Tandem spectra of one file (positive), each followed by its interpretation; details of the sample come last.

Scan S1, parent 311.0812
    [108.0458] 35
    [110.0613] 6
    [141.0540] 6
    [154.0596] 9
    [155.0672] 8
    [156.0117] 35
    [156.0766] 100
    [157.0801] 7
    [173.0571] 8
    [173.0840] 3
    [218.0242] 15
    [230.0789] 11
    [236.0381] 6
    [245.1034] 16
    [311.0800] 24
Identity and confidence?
Likely Sulfadimethoxine, COc1cc(NS(=O)(=O)c2ccc(N)cc2)nc(OC)n1 (C12H14N4O4S, [M+H]+). Elutes at 219 s.
Fragment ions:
  311.0800: C12H15N4O4S+ (precursor)
  245.1034: C12H13N4O2+ loss of H2O2S
  236.0381: C11H10NO3S+ loss of CH5N3O
  230.0789: C11H10N4O2+•
  156.0766: C6H10N3O2+ (piece *Nc1cc(OC)nc(OC)n1)
  156.0117: C6H6NO2S+ (piece *S(=O)(=O)c1ccc(N)cc1)
  141.0540: C7H9O3+
Possible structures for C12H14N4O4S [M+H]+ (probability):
  Sulfadimethoxine, COc1cc(NS(=O)(=O)c2ccc(N)cc2)nc(OC)n1, p=0.77
  sulphamoprine, COc1cc(OC)nc(NS(=O)(=O)c2ccc(N)cc2)n1, p=0.09
  Sulfadoxine, COc1ncnc(NS(=O)(=O)c2ccc(N)cc2)c1OC, p=0.05
  none of these, p=0.09

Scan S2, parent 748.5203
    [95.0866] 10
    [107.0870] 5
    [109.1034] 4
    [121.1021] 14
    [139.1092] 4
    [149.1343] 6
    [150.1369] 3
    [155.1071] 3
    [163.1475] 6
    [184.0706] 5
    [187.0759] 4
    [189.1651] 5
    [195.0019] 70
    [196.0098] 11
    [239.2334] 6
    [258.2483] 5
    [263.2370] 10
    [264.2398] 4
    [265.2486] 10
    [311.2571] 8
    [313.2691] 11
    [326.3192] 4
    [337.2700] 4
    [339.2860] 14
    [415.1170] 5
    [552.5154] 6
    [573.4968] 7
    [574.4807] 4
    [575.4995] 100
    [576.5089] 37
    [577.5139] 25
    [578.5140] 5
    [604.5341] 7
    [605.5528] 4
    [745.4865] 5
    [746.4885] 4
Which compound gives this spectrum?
Composition C40H76O10P+; not identified further. The selected precursor is its M+1 isotope peak. Elutes at 438 s.

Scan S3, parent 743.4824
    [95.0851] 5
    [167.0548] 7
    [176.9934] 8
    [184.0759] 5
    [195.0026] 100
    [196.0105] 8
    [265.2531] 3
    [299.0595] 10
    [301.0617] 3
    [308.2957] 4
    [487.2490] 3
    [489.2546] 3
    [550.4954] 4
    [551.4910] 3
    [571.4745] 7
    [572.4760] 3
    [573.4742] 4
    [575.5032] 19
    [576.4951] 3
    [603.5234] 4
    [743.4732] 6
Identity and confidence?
C38H73NaO10P+; most likely C38H73O10P as [M+Na]+. No structure assigned. Likely class: Glycerophospholipids. Elutes at 421 s.
Fragment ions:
  571.4745: C37H63O4+
  195.0026: C3H9NaO6P+
  167.0548: C5H11O6+
  95.0851: C7H11+

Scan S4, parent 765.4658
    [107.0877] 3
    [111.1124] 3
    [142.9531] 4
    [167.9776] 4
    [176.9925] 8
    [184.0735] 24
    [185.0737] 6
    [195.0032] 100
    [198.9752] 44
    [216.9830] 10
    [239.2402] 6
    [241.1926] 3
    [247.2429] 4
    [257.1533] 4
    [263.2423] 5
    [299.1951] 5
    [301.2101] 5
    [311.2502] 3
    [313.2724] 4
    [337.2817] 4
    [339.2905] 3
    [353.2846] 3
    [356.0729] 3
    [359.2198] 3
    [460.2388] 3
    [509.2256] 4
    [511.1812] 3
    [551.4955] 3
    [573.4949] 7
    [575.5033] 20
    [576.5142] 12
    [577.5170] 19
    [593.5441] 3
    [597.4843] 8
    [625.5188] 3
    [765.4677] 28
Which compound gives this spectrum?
C40H71NaO10P+; most likely C40H71O10P as [M+Na]+. No structure assigned. Elutes at 460 s.
Fragment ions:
  765.4677: C40H71NaO10P+ (precursor)
  247.2429: C18H31+
  195.0032: C3H9NaO6P+
  184.0735: C9H12O4+•
  176.9925: C3H7NaO5P+

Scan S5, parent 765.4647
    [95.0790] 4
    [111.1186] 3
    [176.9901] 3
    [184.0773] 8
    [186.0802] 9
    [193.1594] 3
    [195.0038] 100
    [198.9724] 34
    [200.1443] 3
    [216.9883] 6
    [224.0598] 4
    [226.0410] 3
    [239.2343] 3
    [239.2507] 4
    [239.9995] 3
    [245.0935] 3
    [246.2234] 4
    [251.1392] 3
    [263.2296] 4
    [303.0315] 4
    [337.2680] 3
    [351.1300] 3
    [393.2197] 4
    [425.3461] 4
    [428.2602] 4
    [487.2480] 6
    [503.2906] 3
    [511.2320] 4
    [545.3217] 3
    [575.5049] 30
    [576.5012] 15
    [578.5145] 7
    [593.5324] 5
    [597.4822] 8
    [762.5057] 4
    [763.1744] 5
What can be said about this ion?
Tentative composition C40H71NaO10P+. Elutes at 420 s.

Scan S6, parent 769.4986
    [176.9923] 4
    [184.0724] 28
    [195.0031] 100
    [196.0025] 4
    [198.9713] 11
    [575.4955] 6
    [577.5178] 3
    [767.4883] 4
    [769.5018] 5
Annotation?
C40H75NaO10P+; most likely C40H75O10P as [M+Na]+. No structure assigned. Likely class: Glycerophospholipids. Elutes at 437 s.
Fragment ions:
  769.5018: C40H75NaO10P+ (precursor)
  195.0031: C3H9NaO6P+
  184.0724: C9H12O4+•

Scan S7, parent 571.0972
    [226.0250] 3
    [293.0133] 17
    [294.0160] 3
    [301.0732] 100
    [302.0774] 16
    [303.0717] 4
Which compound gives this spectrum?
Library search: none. Ranked ion formulas (unconfirmed): C29H19N2O11+ (100% of fragment height). Elutes at 154 s.

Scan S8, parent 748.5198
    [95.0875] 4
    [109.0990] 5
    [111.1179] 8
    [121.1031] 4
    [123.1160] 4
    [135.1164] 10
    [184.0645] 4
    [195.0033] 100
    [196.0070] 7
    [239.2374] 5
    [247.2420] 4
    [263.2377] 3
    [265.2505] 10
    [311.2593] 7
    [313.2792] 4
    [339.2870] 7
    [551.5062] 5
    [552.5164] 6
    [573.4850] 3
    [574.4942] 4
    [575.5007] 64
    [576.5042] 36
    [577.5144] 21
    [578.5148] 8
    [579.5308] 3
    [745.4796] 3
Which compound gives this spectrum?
Composition C40H76O10P+; not identified further. The selected precursor is its M+1 isotope peak. Elutes at 459 s.

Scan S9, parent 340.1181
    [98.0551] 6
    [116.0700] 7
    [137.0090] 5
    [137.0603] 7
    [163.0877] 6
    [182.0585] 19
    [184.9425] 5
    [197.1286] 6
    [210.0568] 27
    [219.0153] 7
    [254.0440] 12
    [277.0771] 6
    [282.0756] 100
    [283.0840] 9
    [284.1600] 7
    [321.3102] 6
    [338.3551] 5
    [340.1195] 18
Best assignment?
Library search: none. Formula: undetermined. By mass alone: 137.0603 C8H9O2+, 116.0700 C5H10NO2+. Elutes at 184 s.

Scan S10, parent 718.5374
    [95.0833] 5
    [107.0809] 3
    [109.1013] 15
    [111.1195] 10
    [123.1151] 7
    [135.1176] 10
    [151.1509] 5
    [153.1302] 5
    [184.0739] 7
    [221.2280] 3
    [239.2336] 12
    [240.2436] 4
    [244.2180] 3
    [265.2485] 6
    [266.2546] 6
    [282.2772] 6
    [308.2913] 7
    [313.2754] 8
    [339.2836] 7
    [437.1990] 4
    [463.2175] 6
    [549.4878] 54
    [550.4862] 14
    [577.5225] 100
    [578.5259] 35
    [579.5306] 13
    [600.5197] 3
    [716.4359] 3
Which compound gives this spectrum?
Composition C39H77NO8P+; not identified further. A better scan would help confirm this. Elutes at 456 s.

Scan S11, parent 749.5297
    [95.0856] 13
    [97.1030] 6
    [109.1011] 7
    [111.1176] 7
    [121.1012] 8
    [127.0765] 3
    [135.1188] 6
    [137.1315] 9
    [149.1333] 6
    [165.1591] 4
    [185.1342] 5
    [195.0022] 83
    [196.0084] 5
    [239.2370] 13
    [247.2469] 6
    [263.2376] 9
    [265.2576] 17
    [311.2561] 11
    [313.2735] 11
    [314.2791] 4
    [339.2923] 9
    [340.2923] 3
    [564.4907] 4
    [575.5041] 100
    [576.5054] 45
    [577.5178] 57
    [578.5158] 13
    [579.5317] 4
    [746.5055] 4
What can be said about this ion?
Tentative composition C40H78O10P+. A better scan would help confirm this. Elutes at 468 s.
Fragment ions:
  579.5317: C37H71O4+
  577.5178: C37H69O4+
  575.5041: C37H67O4+
  313.2735: C19H37O3+
  263.2376: C18H31O+
  239.2370: C16H31O+
  149.1333: C11H17+
  137.1315: C10H17+
  121.1012: C9H13+
  111.1176: C8H15+
  109.1011: C8H13+
  95.0856: C7H11+

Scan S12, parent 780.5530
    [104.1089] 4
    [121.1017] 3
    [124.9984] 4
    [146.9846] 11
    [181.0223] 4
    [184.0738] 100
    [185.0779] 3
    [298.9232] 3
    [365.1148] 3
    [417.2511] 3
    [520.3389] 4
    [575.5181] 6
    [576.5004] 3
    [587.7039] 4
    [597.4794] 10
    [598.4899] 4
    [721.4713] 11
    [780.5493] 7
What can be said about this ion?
Tentative composition C42H80NNaO8P+. Likely class: Glycerophospholipids. Elutes at 416 s.
Fragment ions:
  780.5493: C42H80NNaO8P+ (precursor)
  598.4899: C33H70NNaO4P+
  146.9846: C4H4O4P+

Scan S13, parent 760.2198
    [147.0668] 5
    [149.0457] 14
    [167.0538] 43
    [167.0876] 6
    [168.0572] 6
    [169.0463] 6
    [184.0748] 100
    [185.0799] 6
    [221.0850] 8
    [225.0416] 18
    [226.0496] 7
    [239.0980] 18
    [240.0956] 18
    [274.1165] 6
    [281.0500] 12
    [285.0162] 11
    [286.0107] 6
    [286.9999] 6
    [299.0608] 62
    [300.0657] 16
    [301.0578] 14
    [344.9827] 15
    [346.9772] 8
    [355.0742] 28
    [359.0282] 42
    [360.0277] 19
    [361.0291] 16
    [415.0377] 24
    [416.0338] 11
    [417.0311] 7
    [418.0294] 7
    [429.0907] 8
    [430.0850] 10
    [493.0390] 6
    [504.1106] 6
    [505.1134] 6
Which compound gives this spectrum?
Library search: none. Formula: undetermined. By mass alone: 149.0457 C6H5N4O+. Elutes at 340 s.

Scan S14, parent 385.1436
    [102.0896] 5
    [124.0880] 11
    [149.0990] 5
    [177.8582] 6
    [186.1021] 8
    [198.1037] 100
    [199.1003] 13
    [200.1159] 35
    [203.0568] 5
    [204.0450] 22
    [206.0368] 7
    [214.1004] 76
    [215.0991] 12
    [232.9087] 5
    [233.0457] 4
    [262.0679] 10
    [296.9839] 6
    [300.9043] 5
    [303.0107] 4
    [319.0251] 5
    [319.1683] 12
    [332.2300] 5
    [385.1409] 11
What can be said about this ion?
Tentative composition C18H21N6O2S+. Elutes at 252 s.
Fragment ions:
  385.1409: C18H21N6O2S+ (precursor)
  214.1004: C9H16N3OS+
  203.0568: C9H7N4O2+
  199.1003: C8H15N4S+
  198.1037: C14H14O+•
  186.1021: C11H12N3+

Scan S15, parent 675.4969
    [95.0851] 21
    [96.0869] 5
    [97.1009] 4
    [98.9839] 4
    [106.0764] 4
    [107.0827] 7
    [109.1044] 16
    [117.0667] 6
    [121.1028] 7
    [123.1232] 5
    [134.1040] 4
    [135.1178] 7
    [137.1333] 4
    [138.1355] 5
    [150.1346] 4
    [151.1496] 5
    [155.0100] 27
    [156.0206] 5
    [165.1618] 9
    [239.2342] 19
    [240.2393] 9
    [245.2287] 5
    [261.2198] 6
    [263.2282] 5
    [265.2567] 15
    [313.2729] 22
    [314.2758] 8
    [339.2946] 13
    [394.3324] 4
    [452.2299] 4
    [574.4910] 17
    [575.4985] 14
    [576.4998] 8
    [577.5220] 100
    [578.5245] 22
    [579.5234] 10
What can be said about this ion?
Composition C37H72O8P+; not identified further. A better scan would help confirm this. Elutes at 467 s.

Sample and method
Instrument: maXis
Material: standard mix: sulfamethazine, sulfamethizole, sulfachloropyridazine, sulfadimethoxine, amitriptyline, coumarin
Extract: methanol (100%)
Run type: standard
Method: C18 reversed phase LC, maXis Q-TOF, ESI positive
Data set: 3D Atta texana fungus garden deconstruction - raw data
